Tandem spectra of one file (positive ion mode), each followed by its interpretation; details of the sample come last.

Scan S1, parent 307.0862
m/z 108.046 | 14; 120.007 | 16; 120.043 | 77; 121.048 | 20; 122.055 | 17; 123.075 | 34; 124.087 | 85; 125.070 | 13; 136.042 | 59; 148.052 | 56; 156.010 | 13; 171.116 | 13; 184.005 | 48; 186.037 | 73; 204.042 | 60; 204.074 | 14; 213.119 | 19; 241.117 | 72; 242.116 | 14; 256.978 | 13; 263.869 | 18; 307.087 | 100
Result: C13H15N4O3S+; most likely C13H14N4O3S as [M+H]+. No structure assigned. Likely class: Benzene and substituted derivatives. Observed at 155 s.
Fragment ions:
- m/z 307.087 C13H15N4O3S+ precursor
- m/z 204.042 C6H10N3O3S+ (C7H5N lost)
- m/z 186.037 C11H8NS+ (C2H7N3O3 lost)
- m/z 184.005 C7H6NO3S+ (C6H9N3 lost)
- m/z 156.010 C6H6NO2S+ (C7H9N3O lost)
- m/z 136.042 C4H10NO2S+ (C9H5N3O lost)
- m/z 125.070 C6H9N2O+ (C7H6N2O2S lost)
- m/z 124.087 C6H10N3+ (C7H5NO3S lost)
Structure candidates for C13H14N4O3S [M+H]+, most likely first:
- 0.14 C=Nc1ccc(S(=O)(=O)Nc2nc(C)cc(C)n2)cc1O (in silico)
- 0.11 formylsulfamethin, Cc1cc(NS(=O)(=O)c2ccc(NC=O)cc2)nc(C)n1
- 0.04 Cc1cc(C)nc(NS(=O)(=O)c2ccc(NC=O)cc2)n1
- 0.71 other

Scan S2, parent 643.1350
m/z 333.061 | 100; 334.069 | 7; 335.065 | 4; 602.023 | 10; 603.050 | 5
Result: Best ion formula, uncertain: C24H28N8NaO8S2+. Observed at 223 s.

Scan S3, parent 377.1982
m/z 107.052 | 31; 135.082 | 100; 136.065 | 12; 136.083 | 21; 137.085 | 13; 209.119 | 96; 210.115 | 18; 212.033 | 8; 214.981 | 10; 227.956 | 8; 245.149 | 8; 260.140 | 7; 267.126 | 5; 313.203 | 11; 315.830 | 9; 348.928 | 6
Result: Best ion formula, uncertain: C21H29O6+. A better scan would help confirm this. Observed at 242 s.

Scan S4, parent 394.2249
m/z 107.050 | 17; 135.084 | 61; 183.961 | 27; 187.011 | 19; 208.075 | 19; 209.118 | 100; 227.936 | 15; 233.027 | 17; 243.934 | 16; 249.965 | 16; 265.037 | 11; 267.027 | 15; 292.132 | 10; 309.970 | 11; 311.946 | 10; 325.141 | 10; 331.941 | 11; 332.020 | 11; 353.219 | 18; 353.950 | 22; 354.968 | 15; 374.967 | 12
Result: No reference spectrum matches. Formula candidates: C18H36NO6S+ (39% of fragment height). By mass alone: 107.050 C7H7O+. Observed at 242 s.

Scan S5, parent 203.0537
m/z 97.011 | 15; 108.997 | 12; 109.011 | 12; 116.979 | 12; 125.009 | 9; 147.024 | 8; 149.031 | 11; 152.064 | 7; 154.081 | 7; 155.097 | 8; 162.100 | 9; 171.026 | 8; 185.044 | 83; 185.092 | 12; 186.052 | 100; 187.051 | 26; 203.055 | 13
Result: Ion formula C12H11OS+; adduct and structure open. A better scan would help confirm this. Some main peaks are unassigned, so the spectrum may be mixed. Observed at 249 s.

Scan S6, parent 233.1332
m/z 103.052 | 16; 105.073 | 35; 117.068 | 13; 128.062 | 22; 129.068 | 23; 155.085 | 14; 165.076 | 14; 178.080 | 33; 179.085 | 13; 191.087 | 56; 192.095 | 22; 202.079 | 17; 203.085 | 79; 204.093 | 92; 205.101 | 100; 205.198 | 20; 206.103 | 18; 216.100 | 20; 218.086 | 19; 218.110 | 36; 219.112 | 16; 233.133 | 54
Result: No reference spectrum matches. Formula candidates: C18H17+ (47% of fragment height). If C18H17+: fragment formulas: 205.101 C16H13+, 203.085 C16H11+, 155.085 C12H11+. Neutral losses: C2H4 to 205.101, C3H6 to 191.087, C6H6 to 155.085. Observed at 260 s.

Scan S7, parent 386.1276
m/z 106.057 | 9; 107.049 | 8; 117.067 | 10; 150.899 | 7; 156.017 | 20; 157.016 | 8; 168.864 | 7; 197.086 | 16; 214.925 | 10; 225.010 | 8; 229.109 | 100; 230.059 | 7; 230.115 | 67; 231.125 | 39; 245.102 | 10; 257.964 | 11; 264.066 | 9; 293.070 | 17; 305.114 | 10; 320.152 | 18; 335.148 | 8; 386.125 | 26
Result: C18H20N5O3S+; most likely C18H19N5O3S as [M+H]+. No structure assigned. Observed at 301 s.
Fragment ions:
- m/z 386.125 C18H20N5O3S+ precursor
- m/z 320.152 C18H18N5O+ (H2O2S lost)
- m/z 293.070 C12H13N4O3S+ (C6H7N lost)
- m/z 264.066 C16H10NO3+ (C2H10N4S lost)
- m/z 245.102 C12H13N4O2+ (C6H7NOS lost)
- m/z 229.109 C12H13N4O+ (C6H7NO2S lost)
- m/z 197.086 C8H13N4S+ (C10H7NO3 lost)
- m/z 107.049 C7H7O+

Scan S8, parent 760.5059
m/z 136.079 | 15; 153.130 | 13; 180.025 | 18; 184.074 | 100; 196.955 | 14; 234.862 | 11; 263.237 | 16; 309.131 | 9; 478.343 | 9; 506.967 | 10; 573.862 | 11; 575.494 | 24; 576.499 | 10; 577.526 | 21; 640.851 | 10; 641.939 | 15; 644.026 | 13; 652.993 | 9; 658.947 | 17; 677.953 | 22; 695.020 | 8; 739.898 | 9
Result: A weak lead: PS 34:2, C40H74NO10P, [M+H]+. Observed at 333 s.
Fragment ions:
- m/z 478.343 C28H49NO3P+
- m/z 309.131 C16H21O6+
- m/z 263.237 C18H31O+

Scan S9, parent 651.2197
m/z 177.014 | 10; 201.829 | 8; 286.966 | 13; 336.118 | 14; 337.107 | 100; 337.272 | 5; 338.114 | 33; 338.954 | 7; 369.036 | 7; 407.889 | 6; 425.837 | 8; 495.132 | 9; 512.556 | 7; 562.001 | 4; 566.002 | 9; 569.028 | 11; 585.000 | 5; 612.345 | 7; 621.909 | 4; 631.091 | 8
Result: Likely Diethylene glycol dibenzoate, O=C(OCCOCCOC(=O)c1ccccc1)c1ccccc1 (C18H18O5, [2M+Na]+). This ion alone may not settle the call. Observed at 337 s.
Fragment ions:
- m/z 177.014 C7H6NaO4+

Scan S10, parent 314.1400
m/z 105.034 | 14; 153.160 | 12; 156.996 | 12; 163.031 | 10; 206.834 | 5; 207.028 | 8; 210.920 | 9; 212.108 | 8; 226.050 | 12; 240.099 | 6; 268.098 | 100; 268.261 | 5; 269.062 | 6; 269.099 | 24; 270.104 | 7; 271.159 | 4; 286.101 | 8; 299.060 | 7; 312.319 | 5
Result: Likely Coumarin 314, CCOC(=O)c1cc2cc3c4c(c2oc1=O)CCCN4CCC3 (C18H19NO4, [M+H]+). Observed at 344 s.
Fragment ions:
- m/z 268.098 C16H14NO3+ (C2H6O lost)
- m/z 226.050 C13H8NO3+ (C5H12O lost)
- m/z 212.108 C14H14NO+ (C4H6O3 lost)
- m/z 105.034 C7H5O+
Structure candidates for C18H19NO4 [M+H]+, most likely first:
- 0.87 Coumarin 314, CCOC(=O)c1cc2cc3c4c(c2oc1=O)CCCN4CCC3
- 0.13 other

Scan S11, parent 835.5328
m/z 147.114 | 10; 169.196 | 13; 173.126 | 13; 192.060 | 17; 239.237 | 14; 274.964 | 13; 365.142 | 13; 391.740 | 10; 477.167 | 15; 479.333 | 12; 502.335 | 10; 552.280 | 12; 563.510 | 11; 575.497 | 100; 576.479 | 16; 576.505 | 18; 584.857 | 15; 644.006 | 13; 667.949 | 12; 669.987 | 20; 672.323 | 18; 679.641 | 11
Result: C43H80O13P+; most likely C43H79O13P as [M+H]+. No structure assigned. Observed at 379 s.

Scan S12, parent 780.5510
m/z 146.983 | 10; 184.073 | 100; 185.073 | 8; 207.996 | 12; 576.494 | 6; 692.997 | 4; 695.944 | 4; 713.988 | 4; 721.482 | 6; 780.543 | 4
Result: C44H79NO8P+; most likely C44H78NO8P as [M+H]+. No structure assigned. Likely class: Glycerophospholipids. Observed at 403 s.
Fragment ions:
- m/z 780.543 C44H79NO8P+ precursor
- m/z 721.482 C41H70O8P+ (C3H9N lost)
- m/z 184.073 C5H15NO4P+
- m/z 146.983 C4H4O4P+

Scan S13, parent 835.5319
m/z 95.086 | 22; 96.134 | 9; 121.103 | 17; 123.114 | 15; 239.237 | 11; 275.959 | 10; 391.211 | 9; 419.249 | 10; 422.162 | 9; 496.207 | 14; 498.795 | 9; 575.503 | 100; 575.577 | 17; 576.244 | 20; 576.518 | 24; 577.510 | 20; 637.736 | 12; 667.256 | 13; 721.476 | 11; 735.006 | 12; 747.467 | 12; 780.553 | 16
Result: Probably PI 34:2, C43H79O13P, as [M+H]+. Observed at 411 s.
Fragment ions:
- m/z 575.577 C39H75O2+
- m/z 575.503 C37H67O4+
- m/z 239.237 C16H31O+
- m/z 95.086 C7H11+

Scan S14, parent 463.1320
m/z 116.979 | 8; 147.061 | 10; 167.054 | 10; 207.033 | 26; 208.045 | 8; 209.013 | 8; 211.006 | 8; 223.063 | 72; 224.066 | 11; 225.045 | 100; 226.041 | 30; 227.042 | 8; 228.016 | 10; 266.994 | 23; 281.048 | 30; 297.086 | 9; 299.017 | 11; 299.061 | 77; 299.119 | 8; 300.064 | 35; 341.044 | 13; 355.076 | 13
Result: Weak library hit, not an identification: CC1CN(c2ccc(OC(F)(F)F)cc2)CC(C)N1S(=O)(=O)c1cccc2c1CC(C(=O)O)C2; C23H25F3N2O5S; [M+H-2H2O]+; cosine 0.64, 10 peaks. No formula scored well. Observed at 430 s.

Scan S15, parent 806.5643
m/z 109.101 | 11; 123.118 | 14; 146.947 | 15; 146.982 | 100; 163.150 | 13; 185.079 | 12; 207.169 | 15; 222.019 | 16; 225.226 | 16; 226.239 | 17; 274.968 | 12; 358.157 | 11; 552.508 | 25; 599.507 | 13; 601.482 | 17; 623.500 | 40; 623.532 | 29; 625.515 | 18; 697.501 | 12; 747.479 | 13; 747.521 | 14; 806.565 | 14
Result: A weak lead: PC O-36:4;O, C44H82NO8P, [M+Na]+. Observed at 439 s.
Fragment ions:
- m/z 806.565 C44H82NNaO8P+ precursor
- m/z 552.508 C36H67NNaO+
- m/z 146.982 C2H5NaO4P+
- m/z 146.947 C3O5P+
- m/z 109.101 C8H13+

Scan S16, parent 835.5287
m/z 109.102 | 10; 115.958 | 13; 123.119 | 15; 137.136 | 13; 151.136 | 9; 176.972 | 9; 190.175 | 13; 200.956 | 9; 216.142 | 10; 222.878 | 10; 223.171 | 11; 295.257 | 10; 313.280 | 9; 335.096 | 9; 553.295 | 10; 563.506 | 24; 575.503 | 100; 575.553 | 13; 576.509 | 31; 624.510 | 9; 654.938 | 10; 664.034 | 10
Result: Probably PI 34:2, C43H79O13P, as [M+H]+. Observed at 444 s.
Fragment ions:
- m/z 575.503 C37H67O4+
- m/z 563.506 C36H67O4+
- m/z 553.295 C22H50O13P+
- m/z 109.102 C8H13+

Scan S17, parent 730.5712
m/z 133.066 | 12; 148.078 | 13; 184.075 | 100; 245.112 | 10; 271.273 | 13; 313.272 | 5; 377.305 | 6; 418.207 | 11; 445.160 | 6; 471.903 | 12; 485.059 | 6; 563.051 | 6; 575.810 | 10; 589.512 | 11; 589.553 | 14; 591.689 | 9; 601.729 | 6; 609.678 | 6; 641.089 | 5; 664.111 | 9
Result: Best ion formula, uncertain: C41H81NO7P+. Observed at 445 s.
Fragment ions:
- m/z 589.553 C39H73O3+ (C2H8NO4P lost)
- m/z 377.305 C24H41O3+
- m/z 313.272 C19H37O3+
- m/z 184.075 C12H10NO+

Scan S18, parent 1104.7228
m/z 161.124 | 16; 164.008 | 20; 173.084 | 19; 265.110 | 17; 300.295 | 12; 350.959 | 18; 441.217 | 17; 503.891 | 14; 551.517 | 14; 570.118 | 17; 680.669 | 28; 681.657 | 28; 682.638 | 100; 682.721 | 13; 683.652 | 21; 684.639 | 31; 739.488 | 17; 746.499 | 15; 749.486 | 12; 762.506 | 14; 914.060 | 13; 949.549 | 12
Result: C54H107NO19P+; most likely C54H106NO19P as [M+H]+. No structure assigned. A better scan would help confirm this. Observed at 446 s.
Fragment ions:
- m/z 949.549 C44H86O19P+ (C10H21N lost)
- m/z 762.506 C36H77NO13P+
- m/z 749.486 C35H73O16+
- m/z 746.499 C39H72NO12+
- m/z 739.488 C37H71O14+
- m/z 684.639 C42H87NO3P+
- m/z 683.652 C43H87O5+
- m/z 682.721 C48H92N+
Structure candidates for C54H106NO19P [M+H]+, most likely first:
- 0.24 MIPC-D (C24), CCCCCCCCCCCCCCCCCCCCCC(O)C(O)C(=O)NC(COP(=O)(O)OC1C(O)C(O)C(O)C(O)C1OC1OC(CO)C(O)C(O)C1O)C(O)C(O)CCCCCCCCCCCCCC
- 0.76 other

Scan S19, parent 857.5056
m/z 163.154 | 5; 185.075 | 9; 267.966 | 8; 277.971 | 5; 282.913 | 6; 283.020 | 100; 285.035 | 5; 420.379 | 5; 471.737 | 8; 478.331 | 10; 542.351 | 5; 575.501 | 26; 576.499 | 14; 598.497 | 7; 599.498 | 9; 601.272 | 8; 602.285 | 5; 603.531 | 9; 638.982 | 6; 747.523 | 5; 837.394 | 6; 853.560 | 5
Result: C43H79NaO13P+; most likely C43H79O13P as [M+Na]+. No structure assigned. A better scan would help confirm this. Observed at 446 s.
Fragment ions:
- m/z 601.272 C27H47NaO11P+

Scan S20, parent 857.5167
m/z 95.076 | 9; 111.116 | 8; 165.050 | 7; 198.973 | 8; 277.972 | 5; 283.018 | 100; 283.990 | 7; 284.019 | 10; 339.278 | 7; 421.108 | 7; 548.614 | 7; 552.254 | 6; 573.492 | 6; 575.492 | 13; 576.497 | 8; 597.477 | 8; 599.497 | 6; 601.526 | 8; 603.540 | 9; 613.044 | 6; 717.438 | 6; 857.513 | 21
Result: Best ion formula, uncertain: C43H79NaO13P+. Observed at 447 s.
Fragment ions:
- m/z 857.513 C43H79NaO13P+ precursor
- m/z 198.973 C3H3O10+
- m/z 111.116 C8H15+

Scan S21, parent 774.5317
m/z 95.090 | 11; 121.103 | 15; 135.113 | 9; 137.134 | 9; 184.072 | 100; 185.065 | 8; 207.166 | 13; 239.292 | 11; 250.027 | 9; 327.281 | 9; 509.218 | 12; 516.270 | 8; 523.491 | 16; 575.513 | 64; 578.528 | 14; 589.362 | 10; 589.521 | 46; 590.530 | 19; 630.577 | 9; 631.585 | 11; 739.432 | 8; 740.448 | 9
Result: Best ion formula, uncertain: C41H77NO10P+. Observed at 456 s.
Fragment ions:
- m/z 589.521 C38H69O4+ (C3H8NO6P lost)
- m/z 575.513 C34H72O4P+ (C7H5NO6 lost)
- m/z 523.491 C37H63O+
- m/z 516.270 C25H43NO8P+
- m/z 185.065 C5H13O7+
- m/z 184.072 C5H15NO4P+
- m/z 137.134 C10H17+

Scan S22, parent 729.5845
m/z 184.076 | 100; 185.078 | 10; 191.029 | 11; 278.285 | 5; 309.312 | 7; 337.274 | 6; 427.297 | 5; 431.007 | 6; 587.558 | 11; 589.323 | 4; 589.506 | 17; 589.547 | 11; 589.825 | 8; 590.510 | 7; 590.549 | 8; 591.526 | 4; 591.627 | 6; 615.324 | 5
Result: A weak lead: SM 36:2;O2, C41H81N2O6P, [M+H]+. Observed at 459 s.
Fragment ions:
- m/z 590.549 C38H72NO3+ (C3H10NO3P lost)
- m/z 427.297 C24H44O4P+
- m/z 278.285 C19H36N+
- m/z 184.076 C12H10NO+

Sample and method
Instrument: maXis
Preparation in this study: Fungus garden extracted with DCM:MeOH 2:1; UPLC on Kinetex 1.7 um C18 column (50x2.1 mm) with maXis Q-TOF (Bruker) ESI MS/MS.
Run type: standard
Method: C18 UHPLC, maXis Q-TOF ESI
Data set: 20180213 NSF FGA metadata MassIVE
MassIVE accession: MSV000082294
